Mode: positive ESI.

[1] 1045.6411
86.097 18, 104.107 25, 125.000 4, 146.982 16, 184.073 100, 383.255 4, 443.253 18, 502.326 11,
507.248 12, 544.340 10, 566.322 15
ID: By mass alone: 104.107 C5H14NO+, 86.097 C5H12N+. Elutes at 4.7 min.

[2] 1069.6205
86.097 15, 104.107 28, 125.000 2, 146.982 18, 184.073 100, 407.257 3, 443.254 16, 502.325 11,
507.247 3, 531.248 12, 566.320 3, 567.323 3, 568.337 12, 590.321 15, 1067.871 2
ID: By mass alone: 104.107 C5H14NO+, 86.097 C5H12N+. Elutes at 4.7 min.

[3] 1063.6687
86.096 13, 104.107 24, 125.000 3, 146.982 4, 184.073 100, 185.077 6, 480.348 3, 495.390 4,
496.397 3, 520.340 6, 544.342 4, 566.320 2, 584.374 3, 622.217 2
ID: By mass alone: 104.107 C5H14NO+, 86.096 C5H12N+. Elutes at 4.7 min.

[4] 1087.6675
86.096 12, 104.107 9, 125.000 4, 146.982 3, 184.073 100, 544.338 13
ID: Tentative composition C56H101N2O14P2+. Estimated probability 0.59. Elutes at 4.7 min.
Peak assignments: m/z 86.096 C5H12N+; m/z 104.107 C5H14NO+; m/z 125.000 C2H6O4P+

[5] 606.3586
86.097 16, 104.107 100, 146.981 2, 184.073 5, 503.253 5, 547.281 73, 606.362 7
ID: By mass alone: 104.107 C5H14NO+, 86.097 C5H12N+. Elutes at 4.7 min.

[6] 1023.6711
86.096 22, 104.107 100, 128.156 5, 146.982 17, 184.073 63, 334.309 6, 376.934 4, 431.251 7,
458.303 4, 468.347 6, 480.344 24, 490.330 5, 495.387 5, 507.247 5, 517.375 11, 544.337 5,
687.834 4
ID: By mass alone: 104.107 C5H14NO+, 86.096 C5H12N+. Elutes at 4.7 min.

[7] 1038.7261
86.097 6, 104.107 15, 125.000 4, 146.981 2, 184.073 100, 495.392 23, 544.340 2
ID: By mass alone: 104.107 C5H14NO+, 86.097 C5H12N+. Elutes at 4.7 min.

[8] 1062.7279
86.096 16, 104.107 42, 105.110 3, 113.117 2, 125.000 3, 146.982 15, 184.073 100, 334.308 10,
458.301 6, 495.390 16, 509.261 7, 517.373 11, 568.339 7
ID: By mass alone: 104.107 C5H14NO+, 86.096 C5H12N+. Elutes at 4.7 min.

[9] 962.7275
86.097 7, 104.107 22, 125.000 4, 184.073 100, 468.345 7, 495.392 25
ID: By mass alone: 104.107 C5H14NO+, 86.097 C5H12N+. Elutes at 4.7 min.

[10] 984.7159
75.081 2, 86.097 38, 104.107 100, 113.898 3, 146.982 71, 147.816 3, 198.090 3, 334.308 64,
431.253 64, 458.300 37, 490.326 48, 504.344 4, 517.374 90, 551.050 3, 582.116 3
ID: By mass alone: 104.107 C5H14NO+, 86.097 C5H12N+. Elutes at 4.8 min.

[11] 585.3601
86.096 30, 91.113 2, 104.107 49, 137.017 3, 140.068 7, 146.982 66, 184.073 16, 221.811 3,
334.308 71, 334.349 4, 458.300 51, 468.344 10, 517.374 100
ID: By mass alone: 104.107 C5H14NO+, 86.096 C5H12N+. Elutes at 4.8 min.

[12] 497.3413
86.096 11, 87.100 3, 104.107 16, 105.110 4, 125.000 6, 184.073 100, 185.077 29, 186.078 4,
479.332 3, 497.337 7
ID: Ion formula C24H51NO7P+; adduct and structure open. Likely class: Glycerophospholipids. The selected precursor is its M+1 isotope peak. Estimated probability 0.95. Elutes at 4.8 min.

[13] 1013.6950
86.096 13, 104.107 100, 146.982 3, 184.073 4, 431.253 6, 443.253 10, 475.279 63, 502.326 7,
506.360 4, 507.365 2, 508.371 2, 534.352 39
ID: By mass alone: 104.107 C5H14NO+, 86.096 C5H12N+. Elutes at 4.8 min.

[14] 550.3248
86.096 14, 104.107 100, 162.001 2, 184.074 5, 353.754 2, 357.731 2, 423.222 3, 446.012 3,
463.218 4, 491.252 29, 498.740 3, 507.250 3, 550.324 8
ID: Tentative composition C28H50NNaO6P+. Another ion of the same compound would help confirm this. Estimated probability 0.71. Elutes at 4.8 min.
Peak assignments: m/z 86.096 C5H12N+; m/z 104.107 C5H14NO+; m/z 491.252 C25H41NaO6P+ loss of C3H9N; m/z 550.324 C28H50NNaO6P+ precursor

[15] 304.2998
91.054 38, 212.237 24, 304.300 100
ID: Benzododecinium, CCCCCCCCCCCC[N+](C)(C)Cc1ccccc1 or a close isomer (C21H38N, [M]+). Likely class: Benzene and substituted derivatives. Estimated probability 0.97. Elutes at 4.9 min.
Chance of each structure for C21H38N [M]+: Benzododecinium, CCCCCCCCCCCC[N+](C)(C)Cc1ccccc1 0.97; other 0.03
Peak assignments: m/z 91.054 C7H7+; m/z 212.237 C14H30N+ loss of C7H8; m/z 304.300 C21H38N+ precursor

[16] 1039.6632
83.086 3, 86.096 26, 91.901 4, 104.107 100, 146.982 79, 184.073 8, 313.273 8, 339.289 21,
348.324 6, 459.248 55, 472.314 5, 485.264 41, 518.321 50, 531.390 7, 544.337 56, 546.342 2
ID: By mass alone: 104.107 C5H14NO+, 86.096 C5H12N+. Elutes at 4.9 min.

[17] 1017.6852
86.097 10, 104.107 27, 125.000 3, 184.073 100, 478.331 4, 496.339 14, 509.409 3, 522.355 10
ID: By mass alone: 104.107 C5H14NO+, 86.097 C5H12N+. Elutes at 4.9 min.

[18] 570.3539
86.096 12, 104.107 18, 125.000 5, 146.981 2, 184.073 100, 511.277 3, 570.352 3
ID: Ion formula C30H53NO7P+; adduct and structure open. Likely class: Glycerophospholipids. Estimated probability 1.00. Elutes at 4.9 min.
Peak assignments: m/z 86.096 C5H12N+; m/z 104.107 C5H14NO+; m/z 125.000 C2H6O4P+; m/z 570.352 C30H53NO7P+ precursor

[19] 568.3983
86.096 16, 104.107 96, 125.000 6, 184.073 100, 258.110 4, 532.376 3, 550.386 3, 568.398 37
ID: Tentatively the lipid LPC 20:0;O (C28H58NO8P, [M+H]+). Estimated probability 0.79. Elutes at 5.0 min.
Peak assignments: m/z 86.096 C5H12N+; m/z 104.107 C5H14NO+; m/z 125.000 C2H6O4P+; m/z 568.398 C28H59NO8P+ precursor

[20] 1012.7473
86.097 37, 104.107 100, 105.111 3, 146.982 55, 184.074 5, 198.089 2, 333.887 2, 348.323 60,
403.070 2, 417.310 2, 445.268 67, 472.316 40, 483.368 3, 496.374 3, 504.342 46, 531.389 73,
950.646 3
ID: By mass alone: 104.107 C5H14NO+, 86.097 C5H12N+. Elutes at 5.0 min.

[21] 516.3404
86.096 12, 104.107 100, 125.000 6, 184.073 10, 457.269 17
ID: Ion C25H52NNaO6P+, likely [M+Na]+ of C25H52NO6P; structure open. Likely class: Glycerophospholipids. Estimated probability 0.97. Elutes at 5.1 min.
Peak assignments: m/z 86.096 C5H12N+; m/z 104.107 C5H14NO+; m/z 457.269 C22H43NaO6P+ loss of C3H9N

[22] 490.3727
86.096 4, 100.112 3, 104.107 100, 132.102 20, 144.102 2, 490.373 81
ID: Likely LDGCC 16:0, CCCCCCCCCCCCCCCC(=O)OCC(O)COC(OCC[N+](C)(C)C)C(=O)[O-] or a close isomer (C26H51NO7, [M+H]+). Estimated probability 0.84. Elutes at 5.1 min.
Chance of each structure for C26H51NO7 [M+H]+: LDGCC 16:0, CCCCCCCCCCCCCCCC(=O)OCC(O)COC(OCC[N+](C)(C)C)C(=O)[O-] 0.84; other 0.16
Peak assignments: m/z 86.096 C5H12N+; m/z 104.107 C5H14NO+; m/z 132.102 C6H14NO2+; m/z 490.373 C26H52NO7+ precursor

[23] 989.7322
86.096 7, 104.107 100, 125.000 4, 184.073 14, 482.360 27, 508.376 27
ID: By mass alone: 104.107 C5H14NO+, 86.096 C5H12N+. Elutes at 5.2 min.

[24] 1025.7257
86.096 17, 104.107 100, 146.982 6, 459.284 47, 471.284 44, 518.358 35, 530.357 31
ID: By mass alone: 104.107 C5H14NO+, 86.096 C5H12N+. Elutes at 5.2 min.

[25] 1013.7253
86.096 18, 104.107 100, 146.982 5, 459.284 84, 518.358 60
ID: Tentatively the lipid LPC O-17:0 (C25H54NO6P, [2M+Na]+). Another ion of the same compound would help confirm this. Estimated probability 0.69. Elutes at 5.2 min.
Peak assignments: m/z 86.096 C5H12N+; m/z 104.107 C5H14NO+

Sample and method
Species: Tunicata
MS platform: 6545 Q-TOF LC/MS
Preparation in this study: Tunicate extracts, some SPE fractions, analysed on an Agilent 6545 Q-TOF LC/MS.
Method: Agilent 6545 Q-TOF LC/MS
Material: tunicate
Data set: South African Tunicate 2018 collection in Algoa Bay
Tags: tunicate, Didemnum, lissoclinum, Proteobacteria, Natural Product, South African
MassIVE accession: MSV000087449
